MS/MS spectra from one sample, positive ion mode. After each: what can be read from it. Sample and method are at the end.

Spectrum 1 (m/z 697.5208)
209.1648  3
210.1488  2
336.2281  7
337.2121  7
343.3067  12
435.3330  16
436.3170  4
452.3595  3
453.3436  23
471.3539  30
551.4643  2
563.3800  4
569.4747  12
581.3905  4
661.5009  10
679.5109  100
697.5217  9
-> No confident formula. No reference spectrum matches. Elutes at 47.5 min.

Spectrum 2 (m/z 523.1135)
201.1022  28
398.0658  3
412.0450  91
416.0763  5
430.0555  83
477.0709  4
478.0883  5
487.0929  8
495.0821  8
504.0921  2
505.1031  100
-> No confident formula. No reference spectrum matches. Elutes at 48.2 min.

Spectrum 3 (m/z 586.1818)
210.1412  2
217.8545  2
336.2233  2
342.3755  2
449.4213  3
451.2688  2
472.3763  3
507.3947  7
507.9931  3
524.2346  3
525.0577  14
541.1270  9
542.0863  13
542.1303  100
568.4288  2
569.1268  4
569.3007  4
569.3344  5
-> No confident formula. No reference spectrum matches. Elutes at 50.2 min.

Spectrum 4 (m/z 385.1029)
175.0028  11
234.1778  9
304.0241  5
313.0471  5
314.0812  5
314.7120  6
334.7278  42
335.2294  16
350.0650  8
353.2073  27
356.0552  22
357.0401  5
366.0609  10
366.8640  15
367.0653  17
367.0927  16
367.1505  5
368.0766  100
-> No confident formula. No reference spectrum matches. Elutes at 46.7 min.

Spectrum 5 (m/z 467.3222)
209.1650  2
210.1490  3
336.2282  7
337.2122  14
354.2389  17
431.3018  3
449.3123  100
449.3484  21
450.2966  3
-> No confident formula. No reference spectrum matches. Elutes at 48.4 min.

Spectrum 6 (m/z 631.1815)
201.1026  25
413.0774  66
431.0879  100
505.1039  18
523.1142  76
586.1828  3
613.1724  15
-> No confident formula. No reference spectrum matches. Elutes at 48.2 min.

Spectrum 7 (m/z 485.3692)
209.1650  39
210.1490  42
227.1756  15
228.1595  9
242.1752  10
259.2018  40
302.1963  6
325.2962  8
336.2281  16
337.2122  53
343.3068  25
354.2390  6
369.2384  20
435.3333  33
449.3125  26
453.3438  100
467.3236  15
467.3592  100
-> No confident formula. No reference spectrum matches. Elutes at 47.4 min.

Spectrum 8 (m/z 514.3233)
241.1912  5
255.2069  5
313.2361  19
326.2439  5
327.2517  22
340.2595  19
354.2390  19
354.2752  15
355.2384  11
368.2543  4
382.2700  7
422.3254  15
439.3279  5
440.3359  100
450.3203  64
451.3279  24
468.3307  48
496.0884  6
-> No confident formula. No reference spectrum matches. Elutes at 48.6 min.

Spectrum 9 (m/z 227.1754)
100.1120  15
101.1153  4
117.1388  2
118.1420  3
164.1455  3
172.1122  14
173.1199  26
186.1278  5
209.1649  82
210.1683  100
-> No confident formula. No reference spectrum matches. Elutes at 50.8 min.

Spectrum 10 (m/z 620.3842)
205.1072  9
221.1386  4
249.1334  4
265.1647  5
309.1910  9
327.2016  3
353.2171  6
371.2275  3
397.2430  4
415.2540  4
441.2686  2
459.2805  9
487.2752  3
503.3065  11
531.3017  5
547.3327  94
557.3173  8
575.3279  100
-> No confident formula. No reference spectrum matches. Elutes at 47.1 min.

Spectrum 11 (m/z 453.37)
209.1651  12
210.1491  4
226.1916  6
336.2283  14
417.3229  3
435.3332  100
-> No confident formula. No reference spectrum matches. Elutes at 48.3 min.

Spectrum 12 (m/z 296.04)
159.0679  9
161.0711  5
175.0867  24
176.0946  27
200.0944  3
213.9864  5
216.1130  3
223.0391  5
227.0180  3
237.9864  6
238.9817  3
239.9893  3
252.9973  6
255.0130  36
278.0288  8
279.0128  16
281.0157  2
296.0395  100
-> Probably not a sample metabolite as such: calcium adduct ion, CaC12H16O4S+. Elutes at 46.9 min.

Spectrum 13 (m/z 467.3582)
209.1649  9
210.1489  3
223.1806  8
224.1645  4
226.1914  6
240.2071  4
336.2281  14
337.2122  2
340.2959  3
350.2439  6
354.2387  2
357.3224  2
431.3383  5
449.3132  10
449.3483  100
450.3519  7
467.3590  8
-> No confident formula. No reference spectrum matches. Elutes at 47.5 min.

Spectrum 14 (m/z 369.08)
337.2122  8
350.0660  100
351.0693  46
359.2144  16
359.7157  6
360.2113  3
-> No confident formula. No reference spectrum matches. Elutes at 50.4 min.

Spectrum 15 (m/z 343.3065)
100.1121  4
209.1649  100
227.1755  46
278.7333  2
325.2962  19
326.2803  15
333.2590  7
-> No confident formula. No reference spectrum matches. Elutes at 51.1 min.

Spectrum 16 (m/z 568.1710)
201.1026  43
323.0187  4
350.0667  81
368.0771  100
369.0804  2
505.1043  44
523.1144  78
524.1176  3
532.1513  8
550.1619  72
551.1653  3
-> No confident formula. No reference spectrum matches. Elutes at 49.7 min.

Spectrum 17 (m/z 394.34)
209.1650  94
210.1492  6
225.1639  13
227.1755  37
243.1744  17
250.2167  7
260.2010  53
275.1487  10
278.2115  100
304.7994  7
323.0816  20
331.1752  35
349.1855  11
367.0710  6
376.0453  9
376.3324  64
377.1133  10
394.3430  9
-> No confident formula. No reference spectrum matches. Elutes at 51.2 min.

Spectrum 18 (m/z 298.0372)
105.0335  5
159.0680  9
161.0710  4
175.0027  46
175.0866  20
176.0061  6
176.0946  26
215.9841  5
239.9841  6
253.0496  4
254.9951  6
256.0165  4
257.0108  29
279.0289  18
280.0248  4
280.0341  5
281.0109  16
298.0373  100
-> Probably not a sample metabolite as such: calcium adduct ion, CaC8H17NO6Cl+. Elutes at 46.9 min.

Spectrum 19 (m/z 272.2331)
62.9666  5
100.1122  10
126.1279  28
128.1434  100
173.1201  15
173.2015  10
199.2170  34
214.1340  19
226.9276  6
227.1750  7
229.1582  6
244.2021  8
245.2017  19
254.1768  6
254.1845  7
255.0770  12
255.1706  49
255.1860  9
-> No confident formula. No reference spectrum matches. Elutes at 47.2 min.

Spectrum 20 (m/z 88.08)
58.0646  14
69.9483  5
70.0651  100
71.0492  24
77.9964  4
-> No confident formula. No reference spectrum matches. Elutes at 47.0 min.

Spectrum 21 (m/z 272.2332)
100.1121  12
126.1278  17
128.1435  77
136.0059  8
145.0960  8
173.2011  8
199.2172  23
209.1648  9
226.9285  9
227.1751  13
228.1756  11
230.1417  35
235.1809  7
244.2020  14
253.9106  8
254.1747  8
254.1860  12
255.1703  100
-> No confident formula. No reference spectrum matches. Elutes at 48.3 min.

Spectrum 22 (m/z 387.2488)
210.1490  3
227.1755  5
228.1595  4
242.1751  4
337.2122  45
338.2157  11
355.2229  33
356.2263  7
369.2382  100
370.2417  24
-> No confident formula. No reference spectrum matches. Elutes at 50.4 min.

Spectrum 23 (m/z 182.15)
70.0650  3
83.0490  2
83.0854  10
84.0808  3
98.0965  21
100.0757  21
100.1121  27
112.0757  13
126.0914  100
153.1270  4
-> No confident formula. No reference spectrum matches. Elutes at 50.6 min.

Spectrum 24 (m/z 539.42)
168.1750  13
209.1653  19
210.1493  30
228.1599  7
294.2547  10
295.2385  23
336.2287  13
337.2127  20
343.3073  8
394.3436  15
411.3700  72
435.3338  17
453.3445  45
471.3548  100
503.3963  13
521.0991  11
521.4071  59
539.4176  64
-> No confident formula. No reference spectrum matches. Elutes at 48.2 min.

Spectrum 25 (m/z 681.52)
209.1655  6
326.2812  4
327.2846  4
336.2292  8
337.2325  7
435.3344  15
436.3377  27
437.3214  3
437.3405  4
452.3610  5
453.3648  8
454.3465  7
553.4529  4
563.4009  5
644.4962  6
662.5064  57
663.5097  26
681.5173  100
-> No confident formula. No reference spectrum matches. Elutes at 51.1 min.

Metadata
Source given for the study: environmental samples
MS platform: LTQ Orbitrap Velos Pro
Setting: East Elk stream
Health: hydraulic fracturing unimpacted
Treatment: DBNPA biocide
Time: day 0
Microcosm type: biotic
Material: stream water
Study: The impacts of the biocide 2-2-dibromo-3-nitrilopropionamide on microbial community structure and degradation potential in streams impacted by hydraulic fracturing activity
